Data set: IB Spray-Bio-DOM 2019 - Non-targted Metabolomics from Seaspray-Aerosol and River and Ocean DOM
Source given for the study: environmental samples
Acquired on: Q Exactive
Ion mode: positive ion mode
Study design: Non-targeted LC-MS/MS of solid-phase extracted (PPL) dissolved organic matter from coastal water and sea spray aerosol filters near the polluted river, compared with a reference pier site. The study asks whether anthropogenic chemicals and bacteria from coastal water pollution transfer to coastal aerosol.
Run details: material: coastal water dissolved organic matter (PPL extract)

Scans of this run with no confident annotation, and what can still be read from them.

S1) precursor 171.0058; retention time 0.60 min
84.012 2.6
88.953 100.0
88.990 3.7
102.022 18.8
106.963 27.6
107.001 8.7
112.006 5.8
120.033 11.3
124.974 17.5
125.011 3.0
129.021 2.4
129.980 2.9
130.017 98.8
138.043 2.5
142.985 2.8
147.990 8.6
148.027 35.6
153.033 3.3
Reads as calcium adduct ion (CaC2H8N2O3Na+). (p = 0.55)

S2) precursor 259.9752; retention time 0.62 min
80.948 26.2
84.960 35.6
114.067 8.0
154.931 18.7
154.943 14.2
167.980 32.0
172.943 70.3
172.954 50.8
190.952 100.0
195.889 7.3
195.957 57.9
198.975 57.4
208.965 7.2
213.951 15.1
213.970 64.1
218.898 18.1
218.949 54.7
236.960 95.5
Reads as inorganic or metal-containing ion. (p = 0.65)

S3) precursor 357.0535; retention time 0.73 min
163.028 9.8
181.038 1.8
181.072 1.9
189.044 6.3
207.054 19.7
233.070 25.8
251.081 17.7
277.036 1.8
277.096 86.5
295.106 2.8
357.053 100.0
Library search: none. No formula scored well. Losses from the precursor: SO3 to 277.096.

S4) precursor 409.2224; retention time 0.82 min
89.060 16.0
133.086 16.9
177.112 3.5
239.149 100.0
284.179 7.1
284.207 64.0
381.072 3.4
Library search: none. No formula scored well. Fragments with one fitting formula: 89.060 C4H9O2+. Possible markers: 89.060 (polyethylene glycol unit).

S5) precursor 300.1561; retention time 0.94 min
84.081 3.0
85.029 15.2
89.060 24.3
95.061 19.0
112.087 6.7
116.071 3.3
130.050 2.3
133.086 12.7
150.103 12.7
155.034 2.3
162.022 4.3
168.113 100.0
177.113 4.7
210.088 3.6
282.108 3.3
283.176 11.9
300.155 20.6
Ion formula probably C13H22N3O5+. This ion alone may not settle the call. (p = 0.64).
Annotated peaks: 85.029 = C4H5O2+; 89.060 = C4H9O2+; 95.061 = C5H7N2+; 112.087 = C5H10N3+ loss of C8H12O5; 150.103 = C8H12N3+ loss of C5H10O5; 168.113 = C8H14N3O+ loss of C5H8O4; 177.113 = C8H17O4+ loss of C5H5N3O; 300.155 = C13H22N3O5+ precursor

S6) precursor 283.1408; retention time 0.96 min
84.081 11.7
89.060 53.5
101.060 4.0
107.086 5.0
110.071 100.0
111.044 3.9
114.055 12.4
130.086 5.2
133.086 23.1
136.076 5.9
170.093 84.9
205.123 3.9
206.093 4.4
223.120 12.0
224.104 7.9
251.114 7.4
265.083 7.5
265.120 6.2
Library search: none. Ranked ion formulas (unconfirmed): C12H19N4O4+ (87% of fragment height). Losses from the precursor: C2H4O2 to 223.120. Fragments with one fitting formula: 170.093 C7H12N3O2+, 136.076 C8H10NO+, 130.086 C6H12NO2+, 114.055 C5H8NO2+, 110.071 C5H8N3+, 107.086 C8H11+, 89.060 C4H9O2+, 84.081 C5H10N+. Possible markers: 110.071 (histidine immonium), 89.060 (polyethylene glycol unit).

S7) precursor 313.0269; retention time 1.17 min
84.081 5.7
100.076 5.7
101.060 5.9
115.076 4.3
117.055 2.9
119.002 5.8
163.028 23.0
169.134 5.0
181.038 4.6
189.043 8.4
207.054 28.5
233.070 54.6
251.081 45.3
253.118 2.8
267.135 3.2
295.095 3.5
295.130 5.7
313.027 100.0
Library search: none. No formula scored well. Losses from the precursor: SO3 to 233.070. Fragments with one fitting formula: 101.060 C5H9O2+, 100.076 C5H10NO+, 84.081 C5H10N+.

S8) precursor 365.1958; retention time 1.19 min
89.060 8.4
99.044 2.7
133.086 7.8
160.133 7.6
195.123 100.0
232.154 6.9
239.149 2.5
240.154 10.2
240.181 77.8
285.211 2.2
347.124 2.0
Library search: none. No formula scored well. Fragments with one fitting formula: 160.133 C8H18NO2+, 89.060 C4H9O2+.

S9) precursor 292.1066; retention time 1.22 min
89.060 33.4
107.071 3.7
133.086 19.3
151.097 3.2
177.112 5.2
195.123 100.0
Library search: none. No formula scored well. Fragments with one fitting formula: 89.060 C4H9O2+. Possible markers: 89.060 (polyethylene glycol unit).

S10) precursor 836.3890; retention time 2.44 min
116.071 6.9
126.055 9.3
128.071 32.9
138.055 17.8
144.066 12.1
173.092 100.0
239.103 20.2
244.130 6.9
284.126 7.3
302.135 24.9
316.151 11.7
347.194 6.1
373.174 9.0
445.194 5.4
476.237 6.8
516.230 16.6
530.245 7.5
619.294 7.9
Ion C34H58N7O17+, likely [M+H]+ of C34H57N7O17; structure open. Likely class: Carboxylic acids and derivatives. (p = 0.77).
Annotated peaks: 116.071 = C5H10NO2+; 126.055 = C6H8NO2+; 128.071 = C6H10NO2+; 138.055 = C7H8NO2+; 144.066 = C6H10NO3+; 173.092 = C7H13N2O3+; 239.103 = C11H15N2O4+; 244.130 = C10H18N3O4+; 284.126 = C13H14N7O+; 302.135 = C12H20N3O6+; 347.194 = C14H27N4O6+; 445.194 = C18H29N4O9+; 476.237 = C19H34N5O9+; 530.245 = C21H40NO14+

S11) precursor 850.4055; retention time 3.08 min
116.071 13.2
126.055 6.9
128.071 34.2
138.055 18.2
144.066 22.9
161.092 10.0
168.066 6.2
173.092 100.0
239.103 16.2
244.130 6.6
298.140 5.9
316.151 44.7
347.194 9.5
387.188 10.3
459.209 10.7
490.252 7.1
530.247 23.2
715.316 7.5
Ion C35H60N7O17+, likely [M+H]+ of C35H59N7O17; structure open. Likely class: Carboxylic acids and derivatives. (p = 0.89).
Annotated peaks: 116.071 = C5H10NO2+; 126.055 = C6H8NO2+; 128.071 = C6H10NO2+; 138.055 = C7H8NO2+; 144.066 = C6H10NO3+; 161.092 = C6H13N2O3+; 168.066 = C8H10NO3+; 173.092 = C7H13N2O3+; 239.103 = C11H15N2O4+; 244.130 = C10H18N3O4+; 298.140 = C13H20N3O5+; 316.151 = C13H22N3O6+; 347.194 = C14H27N4O6+; 387.188 = C16H27N4O7+; 490.252 = C20H36N5O9+

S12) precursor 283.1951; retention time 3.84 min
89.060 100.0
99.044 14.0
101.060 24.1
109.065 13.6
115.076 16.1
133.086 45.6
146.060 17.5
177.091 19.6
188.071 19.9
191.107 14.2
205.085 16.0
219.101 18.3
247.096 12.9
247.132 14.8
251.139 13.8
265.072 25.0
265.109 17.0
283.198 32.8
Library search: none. No formula scored well.

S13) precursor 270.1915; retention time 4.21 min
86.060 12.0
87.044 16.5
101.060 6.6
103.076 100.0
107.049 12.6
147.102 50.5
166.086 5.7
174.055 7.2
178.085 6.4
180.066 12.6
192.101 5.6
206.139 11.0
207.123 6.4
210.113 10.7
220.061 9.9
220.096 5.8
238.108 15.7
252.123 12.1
Ion C11H28NO6+, likely [M+NH4]+ of C11H24O6; structure open. (p = 0.90).
Chance of each structure for C11H24O6 [M+NH4]+: 1,1-dimethoxy-2-[2-[2-(2-methoxyethoxy)ethoxy]ethoxy]ethane, COCCOCCOCCOCC(OC)OC, p=0.33; 2,5,8,11,14-Pentaoxahexadecan-16-ol, COCCOCCOCCOCCOCCO, p=0.31; not listed, p=0.36
Annotated peaks: 87.044 = C4H7O2+ loss of C7H21NO4; 101.060 = C5H9O2+ loss of C6H19NO4; 103.076 = C5H11O2+ loss of C6H17NO4; 107.049 = C7H7O+ loss of C4H21NO5; 147.102 = C7H15O3+ loss of C4H13NO3; 206.139 = C9H20NO4+ loss of C2H8O2; 207.123 = C9H19O5+ loss of C2H9NO

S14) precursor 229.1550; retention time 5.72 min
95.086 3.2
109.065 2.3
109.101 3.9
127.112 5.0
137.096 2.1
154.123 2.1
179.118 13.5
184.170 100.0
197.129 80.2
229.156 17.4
Ion formula probably C11H21N2O3+. The call may need more than this one scan.

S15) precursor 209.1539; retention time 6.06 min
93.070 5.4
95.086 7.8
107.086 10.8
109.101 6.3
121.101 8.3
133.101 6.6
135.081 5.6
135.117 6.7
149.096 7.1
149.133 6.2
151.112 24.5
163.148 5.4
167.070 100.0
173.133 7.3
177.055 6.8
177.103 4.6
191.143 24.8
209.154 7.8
The ion is C13H21O2+. Much of the strong signal is not assigned to this ion.

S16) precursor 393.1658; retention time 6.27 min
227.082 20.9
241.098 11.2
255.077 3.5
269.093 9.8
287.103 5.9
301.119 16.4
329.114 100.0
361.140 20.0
Ion C19H25N2O7+, likely [M+H]+ of C19H24N2O7; structure open. (p = 0.88).
Annotated peaks: 227.082 = C13H11N2O2+ loss of C6H14O5; 241.098 = C14H13N2O2+ loss of C5H12O5; 287.103 = C15H15N2O4+ loss of C4H10O3; 301.119 = C16H17N2O4+ loss of C3H8O3; 329.114 = C17H17N2O5+ loss of C2H8O2; 361.140 = C18H21N2O6+ loss of CH4O

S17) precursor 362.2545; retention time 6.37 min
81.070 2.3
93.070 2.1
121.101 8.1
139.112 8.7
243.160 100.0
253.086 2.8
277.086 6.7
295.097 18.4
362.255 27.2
Ion formula probably C18H36NO6+. This ion alone may not settle the call. (p = 0.72).
Annotated peaks: 121.101 = C9H13+; 139.112 = C9H15O+; 243.160 = C13H23O4+ loss of C5H13NO2; 362.255 = C18H36NO6+ precursor

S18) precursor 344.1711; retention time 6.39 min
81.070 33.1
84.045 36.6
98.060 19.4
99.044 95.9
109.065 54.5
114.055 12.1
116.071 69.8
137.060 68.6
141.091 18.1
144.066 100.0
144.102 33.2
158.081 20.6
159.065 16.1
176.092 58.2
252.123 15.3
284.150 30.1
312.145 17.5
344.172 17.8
Ion C16H26NO7+, likely [M+H]+ of C16H25NO7; structure open. Likely class: Carboxylic acids and derivatives. (p = 0.86).
Annotated peaks: 81.070 = C6H9+; 84.045 = C4H6NO+; 98.060 = C5H8NO+; 99.044 = C5H7O2+; 109.065 = C7H9O+; 114.055 = C5H8NO2+; 116.071 = C5H10NO2+; 137.060 = C8H9O2+; 141.091 = C8H13O2+; 144.066 = C6H10NO3+; 144.102 = C7H14NO2+; 158.081 = C7H12NO3+ loss of C9H14O4; 159.065 = C7H11O4+ loss of C9H15NO3; 176.092 = C7H14NO4+ loss of C9H12O3; 252.123 = C13H18NO4+ loss of C3H8O3; 284.150 = C14H22NO5+ loss of C2H4O2; 312.145 = C15H22NO6+ loss of CH4O; 344.172 = C16H26NO7+ precursor

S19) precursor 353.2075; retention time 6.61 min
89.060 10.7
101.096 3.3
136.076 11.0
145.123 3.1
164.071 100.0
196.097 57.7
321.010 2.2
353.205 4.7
Ion formula probably C18H29N2O5+. (p = 0.79).
Annotated peaks: 136.076 = C8H10NO+; 164.071 = C9H10NO2+ loss of C9H19NO3; 196.097 = C10H14NO3+ loss of C8H15NO2; 353.205 = C18H29N2O5+ precursor

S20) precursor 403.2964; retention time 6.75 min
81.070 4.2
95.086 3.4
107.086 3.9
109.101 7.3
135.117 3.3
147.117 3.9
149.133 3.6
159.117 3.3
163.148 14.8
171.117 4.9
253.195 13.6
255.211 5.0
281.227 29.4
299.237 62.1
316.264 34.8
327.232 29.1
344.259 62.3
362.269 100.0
Ion formula probably C24H39N2O3+. (p = 0.77).
Annotated peaks: 81.070 = C6H9+; 109.101 = C8H13+; 163.148 = C12H19+; 171.117 = C13H15+; 253.195 = C19H25+ loss of C5H14N2O3; 255.211 = C19H27+ loss of C5H12N2O3; 281.227 = C21H29+ loss of C3H10N2O3; 299.237 = C21H31O+ loss of C3H8N2O2; 316.264 = C21H34NO+ loss of C3H5NO2; 327.232 = C22H31O2+ loss of C2H8N2O; 344.259 = C22H34NO2+ loss of C2H5NO; 362.269 = C22H36NO3+ loss of C2H3N

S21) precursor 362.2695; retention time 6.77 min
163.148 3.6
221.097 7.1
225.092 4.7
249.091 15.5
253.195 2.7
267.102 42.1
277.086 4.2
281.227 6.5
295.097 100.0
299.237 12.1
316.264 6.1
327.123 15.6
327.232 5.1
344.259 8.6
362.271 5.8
Ion formula probably C22H36NO3+. Much of the strong signal is not assigned to this ion.

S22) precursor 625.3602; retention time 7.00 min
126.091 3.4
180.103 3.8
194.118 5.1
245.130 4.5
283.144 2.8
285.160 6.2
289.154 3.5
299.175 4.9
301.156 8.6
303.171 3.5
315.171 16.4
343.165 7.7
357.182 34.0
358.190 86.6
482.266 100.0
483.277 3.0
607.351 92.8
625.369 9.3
Ion C34H49N4O7+, likely [M+H]+ of C34H48N4O7; structure open. Likely class: Tetrapyrroles and derivatives. (p = 0.85).
Annotated peaks: 194.118 = C11H16NO2+; 245.130 = C14H17N2O2+; 285.160 = C17H21N2O2+; 299.175 = C18H23N2O2+; 301.156 = C17H21N2O3+; 315.171 = C18H23N2O3+; 343.165 = C19H23N2O4+; 357.182 = C20H25N2O4+; 358.190 = C20H26N2O4+•; 482.266 = C27H36N3O5+ loss of C7H13NO2; 607.351 = C34H47N4O6+ loss of H2O

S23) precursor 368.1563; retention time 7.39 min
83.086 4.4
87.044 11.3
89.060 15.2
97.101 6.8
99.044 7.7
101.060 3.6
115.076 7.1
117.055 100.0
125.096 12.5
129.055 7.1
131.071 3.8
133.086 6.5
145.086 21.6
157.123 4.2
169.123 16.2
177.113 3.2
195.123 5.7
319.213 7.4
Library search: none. Ranked ion formulas (unconfirmed): C14H26NO10+ (93% of fragment height). Top candidate: [M+NH4]+ of C14H22O10. Under C14H26NO10+: fragment formulas: 195.123 C8H19O5+, 169.123 C10H17O2+, 157.123 C9H17O2+, 145.086 C7H13O3+, 129.055 C6H9O3+, 125.096 C8H13O+, 117.055 C5H9O3+, 115.076 C6H11O2+, 99.044 C5H7O2+, 97.101 C7H13+, 89.060 C4H9O2+, 87.044 C4H7O2+, 83.086 C6H11+.

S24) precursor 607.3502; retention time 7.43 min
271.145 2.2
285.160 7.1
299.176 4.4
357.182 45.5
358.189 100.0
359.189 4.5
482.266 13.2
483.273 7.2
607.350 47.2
Ion formula probably C34H47N4O6+. (p = 0.69).
Chance of each structure for C34H46N4O6 [M+H]+: CCC1=C(C)C(Cc2[nH]c(C=C3N=C(CC4NC(=O)C(C)C4CC)C(C)=C3CCC(=O)O)c(CCC(=O)OC)c2C)NC1=O (in silico), p=0.14; CCC1=C(C)C(Cc2[nH]c(C=C3N=C(CC4NC(=O)C(C)C4CC)C(C)=C3CCC(=O)OC)c(CCC(=O)O)c2C)NC1=O (in silico), p=0.03; not listed, p=0.83
Annotated peaks: 285.160 = C17H21N2O2+; 299.176 = C18H23N2O2+; 357.182 = C20H25N2O4+; 358.189 = C20H26N2O4+•; 482.266 = C27H36N3O5+ loss of C7H11NO; 607.350 = C34H47N4O6+ precursor

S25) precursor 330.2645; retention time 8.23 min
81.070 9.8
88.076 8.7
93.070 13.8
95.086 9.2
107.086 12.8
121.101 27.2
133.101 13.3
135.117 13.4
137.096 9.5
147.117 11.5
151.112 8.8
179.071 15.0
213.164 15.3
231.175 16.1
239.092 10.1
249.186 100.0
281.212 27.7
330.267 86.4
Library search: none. Ranked ion formulas (unconfirmed): C18H36NO4+ (88% of fragment height). Under C18H36NO4+: fragments: 281.212 C17H29O3+, 249.186 C16H25O2+, 231.175 C16H23O+, 213.164 C16H21+, 151.112 C10H15O+, 147.117 C11H15+, 137.096 C9H13O+, 135.117 C10H15+, 121.101 C9H13+, 107.086 C8H11+, 95.086 C7H11+, 93.070 C7H9+, 88.076 C4H10NO+, 81.070 C6H9+.
